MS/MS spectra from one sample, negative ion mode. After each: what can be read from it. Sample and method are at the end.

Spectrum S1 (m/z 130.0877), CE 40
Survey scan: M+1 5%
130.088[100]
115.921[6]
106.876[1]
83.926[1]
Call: The ion is C6H12NO2-. Retention 134 s.

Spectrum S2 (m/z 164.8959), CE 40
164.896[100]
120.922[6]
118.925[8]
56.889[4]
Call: Likely inorganic or metal-containing ion. A better scan would help confirm this. Retention 149 s.

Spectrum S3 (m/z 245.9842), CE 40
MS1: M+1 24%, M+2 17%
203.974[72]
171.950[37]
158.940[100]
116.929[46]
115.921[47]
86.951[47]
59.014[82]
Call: Likely inorganic or metal-containing ion. Retention 134 s.

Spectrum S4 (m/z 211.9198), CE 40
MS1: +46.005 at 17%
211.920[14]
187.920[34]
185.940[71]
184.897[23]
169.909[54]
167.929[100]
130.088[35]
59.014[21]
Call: Likely inorganic or metal-containing ion. Retention 134 s.

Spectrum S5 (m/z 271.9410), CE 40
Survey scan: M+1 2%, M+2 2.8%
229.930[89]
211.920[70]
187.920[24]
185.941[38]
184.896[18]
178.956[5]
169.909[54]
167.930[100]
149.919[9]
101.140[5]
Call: Likely inorganic or metal-containing ion. Retention 153 s.

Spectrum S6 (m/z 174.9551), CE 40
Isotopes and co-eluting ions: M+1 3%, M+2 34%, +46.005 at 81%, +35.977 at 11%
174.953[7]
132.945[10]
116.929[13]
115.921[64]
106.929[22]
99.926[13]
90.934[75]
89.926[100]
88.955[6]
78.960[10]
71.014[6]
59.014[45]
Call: Likely inorganic or metal-containing ion. Retention 149 s.

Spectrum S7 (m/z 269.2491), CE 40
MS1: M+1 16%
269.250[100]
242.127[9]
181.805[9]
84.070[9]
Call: The ion is C17H33O2-. Retention 142 s.

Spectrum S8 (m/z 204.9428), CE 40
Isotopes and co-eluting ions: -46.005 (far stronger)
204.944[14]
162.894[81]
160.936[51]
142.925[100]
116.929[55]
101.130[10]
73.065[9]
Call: Likely inorganic or metal-containing ion. Retention 146 s.

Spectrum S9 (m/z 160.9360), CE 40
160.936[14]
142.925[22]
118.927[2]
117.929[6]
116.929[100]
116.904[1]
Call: Likely inorganic or metal-containing ion. Retention 135 s.

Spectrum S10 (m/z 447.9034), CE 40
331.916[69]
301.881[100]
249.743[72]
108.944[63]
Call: Likely inorganic or metal-containing ion. Retention 129 s.

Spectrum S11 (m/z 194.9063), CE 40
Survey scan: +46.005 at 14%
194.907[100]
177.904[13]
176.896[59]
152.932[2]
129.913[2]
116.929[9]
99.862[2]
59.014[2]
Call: Likely inorganic or metal-containing ion. Retention 147 s.

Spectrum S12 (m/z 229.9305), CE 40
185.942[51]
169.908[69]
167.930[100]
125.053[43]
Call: Likely inorganic or metal-containing ion. Retention 141 s.

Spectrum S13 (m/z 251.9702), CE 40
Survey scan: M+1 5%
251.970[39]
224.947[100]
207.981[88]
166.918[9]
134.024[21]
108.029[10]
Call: Likely inorganic or metal-containing ion. Retention 130 s.

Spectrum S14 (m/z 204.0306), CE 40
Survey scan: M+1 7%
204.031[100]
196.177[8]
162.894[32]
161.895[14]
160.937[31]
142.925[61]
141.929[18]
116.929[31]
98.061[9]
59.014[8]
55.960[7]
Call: Likely inorganic or metal-containing ion. Retention 148 s.

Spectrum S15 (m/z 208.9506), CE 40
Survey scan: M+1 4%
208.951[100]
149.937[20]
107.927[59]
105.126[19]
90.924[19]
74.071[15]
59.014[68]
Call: Likely inorganic or metal-containing ion. Retention 143 s.

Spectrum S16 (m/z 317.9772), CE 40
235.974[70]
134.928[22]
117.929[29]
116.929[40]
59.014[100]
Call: Likely inorganic or metal-containing ion. Retention 138 s.

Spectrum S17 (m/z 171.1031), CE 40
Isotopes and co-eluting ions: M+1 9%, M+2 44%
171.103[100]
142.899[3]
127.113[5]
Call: The ion is C9H15O3-. A better scan would help confirm this. Retention 153 s.
Assigned peaks: 127.113 C8H15O- loss of CO2; 171.103 C9H15O3- precursor

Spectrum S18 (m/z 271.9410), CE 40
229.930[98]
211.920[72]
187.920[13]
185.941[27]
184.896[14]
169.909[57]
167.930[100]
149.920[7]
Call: Likely inorganic or metal-containing ion. Retention 143 s.

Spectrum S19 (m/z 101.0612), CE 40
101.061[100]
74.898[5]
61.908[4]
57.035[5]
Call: Ion C5H9O2-, likely [M-H]- of C5H10O2; structure open. The spectrum may be mixed. Retention 154 s.

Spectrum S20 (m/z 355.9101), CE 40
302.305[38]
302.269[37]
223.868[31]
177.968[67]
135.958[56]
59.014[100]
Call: Likely inorganic or metal-containing ion. Retention 152 s.

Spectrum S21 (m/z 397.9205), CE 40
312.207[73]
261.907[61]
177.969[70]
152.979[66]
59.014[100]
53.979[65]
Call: Likely inorganic or metal-containing ion. Retention 140 s.

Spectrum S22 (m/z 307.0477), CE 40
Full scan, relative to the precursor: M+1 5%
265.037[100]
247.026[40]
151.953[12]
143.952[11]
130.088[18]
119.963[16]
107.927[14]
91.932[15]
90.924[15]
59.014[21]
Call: Tentative composition C14H11O8-. Retention 145 s.

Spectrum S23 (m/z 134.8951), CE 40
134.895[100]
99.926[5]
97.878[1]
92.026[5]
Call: Likely inorganic or metal-containing ion. A better scan would help confirm this. Retention 152 s.

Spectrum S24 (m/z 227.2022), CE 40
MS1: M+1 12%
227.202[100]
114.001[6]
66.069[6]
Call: Tentative composition C14H27O2-. A better scan would help confirm this. Retention 131 s.

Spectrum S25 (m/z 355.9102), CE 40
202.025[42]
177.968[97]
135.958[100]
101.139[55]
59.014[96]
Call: Likely inorganic or metal-containing ion. A better scan would help confirm this. Retention 141 s.

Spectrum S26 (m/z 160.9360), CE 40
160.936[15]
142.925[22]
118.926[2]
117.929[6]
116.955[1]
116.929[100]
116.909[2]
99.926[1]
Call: Likely inorganic or metal-containing ion. Retention 145 s.

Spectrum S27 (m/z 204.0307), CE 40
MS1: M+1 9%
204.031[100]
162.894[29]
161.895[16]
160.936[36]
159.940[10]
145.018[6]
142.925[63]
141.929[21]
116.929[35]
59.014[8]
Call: Likely inorganic or metal-containing ion. Retention 138 s.

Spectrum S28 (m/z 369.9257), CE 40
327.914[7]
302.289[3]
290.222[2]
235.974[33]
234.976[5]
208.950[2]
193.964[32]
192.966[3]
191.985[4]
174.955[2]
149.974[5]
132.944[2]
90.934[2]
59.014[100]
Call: Likely inorganic or metal-containing ion. Retention 141 s.

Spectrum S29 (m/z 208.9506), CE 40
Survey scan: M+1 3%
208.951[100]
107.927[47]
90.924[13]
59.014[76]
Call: Likely inorganic or metal-containing ion. Retention 154 s.

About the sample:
Species: Mus musculus
Acquired on: Thermo Q Exactive HF hybrid Orbitrap
Study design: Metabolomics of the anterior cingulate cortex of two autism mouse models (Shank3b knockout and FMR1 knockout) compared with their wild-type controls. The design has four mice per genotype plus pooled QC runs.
Genotype: wild type
Material: anterior cingulate cortex
Strain: FVB129 (wild-type control for FMR1)
Run details: sample source: Anterior Cingulate Cortex; treatment: WT
Title: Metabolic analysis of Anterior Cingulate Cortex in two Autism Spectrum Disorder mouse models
